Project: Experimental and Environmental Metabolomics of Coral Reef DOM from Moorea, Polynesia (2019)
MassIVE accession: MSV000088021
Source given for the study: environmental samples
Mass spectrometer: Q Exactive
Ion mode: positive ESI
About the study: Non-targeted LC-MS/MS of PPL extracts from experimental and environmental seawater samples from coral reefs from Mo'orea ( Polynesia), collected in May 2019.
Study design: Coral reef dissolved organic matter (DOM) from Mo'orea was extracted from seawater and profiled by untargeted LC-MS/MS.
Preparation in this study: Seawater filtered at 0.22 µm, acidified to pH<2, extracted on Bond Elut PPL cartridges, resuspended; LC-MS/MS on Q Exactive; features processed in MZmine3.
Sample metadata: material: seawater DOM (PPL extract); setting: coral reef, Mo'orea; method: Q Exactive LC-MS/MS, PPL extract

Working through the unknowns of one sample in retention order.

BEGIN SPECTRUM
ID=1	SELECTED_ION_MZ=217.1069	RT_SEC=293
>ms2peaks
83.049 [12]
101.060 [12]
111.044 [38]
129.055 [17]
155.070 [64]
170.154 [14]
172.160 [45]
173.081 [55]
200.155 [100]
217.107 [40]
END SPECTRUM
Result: Tentative composition C10H17O5+. This scan alone may not settle the call.
Assigned peaks: 83.049: C5H7O+; 101.060: C5H9O2+; 111.044: C6H7O2+; 129.055: C6H9O3+ (loss of C4H8O2); 155.070: C8H11O3+ (loss of C2H6O2); 173.081: C8H13O4+ (loss of C2H4O); 217.107: C10H17O5+ (precursor)

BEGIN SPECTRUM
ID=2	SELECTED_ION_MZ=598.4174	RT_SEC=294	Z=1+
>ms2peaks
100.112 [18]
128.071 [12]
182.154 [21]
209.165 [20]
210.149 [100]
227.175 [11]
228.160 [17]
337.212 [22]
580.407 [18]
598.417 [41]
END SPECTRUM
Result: Ion C30H56N5O7+, likely [M+H]+ of C30H55N5O7; structure open.
Assigned peaks: 100.112: C6H14N+; 128.071: C6H10NO2+; 182.154: C11H20NO+; 209.165: C12H21N2O+; 210.149: C12H20NO2+; 227.175: C12H23N2O2+; 228.160: C12H22NO3+; 337.212: C18H29N2O4+; 580.407: C30H54N5O6+ (loss of H2O); 598.417: C30H56N5O7+ (precursor)

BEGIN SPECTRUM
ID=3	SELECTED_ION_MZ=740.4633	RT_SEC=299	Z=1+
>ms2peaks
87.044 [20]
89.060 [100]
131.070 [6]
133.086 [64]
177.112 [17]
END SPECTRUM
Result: Likely HO-PEG16-OH, OCCOCCOCCOCCOCCOCCOCCOCCOCCOCCOCCOCCOCCOCCOCCOCCO (C32H66O17, [M+NH4]+). Likely class: Organooxygen compounds.
Assigned peaks: 87.044: C4H7O2+; 89.060: C4H9O2+ (*CCOCCO); 131.070: C6H11O3+; 133.086: C6H13O3+ (*CCOCCOCCO); 177.112: C8H17O4+ (*CCOCCOCCOCCO)
Structure candidates for C32H66O17 [M+NH4]+, most likely first: HO-PEG16-OH, OCCOCCOCCOCCOCCOCCOCCOCCOCCOCCOCCOCCOCCOCCOCCOCCO (0.84); none of these (0.16)
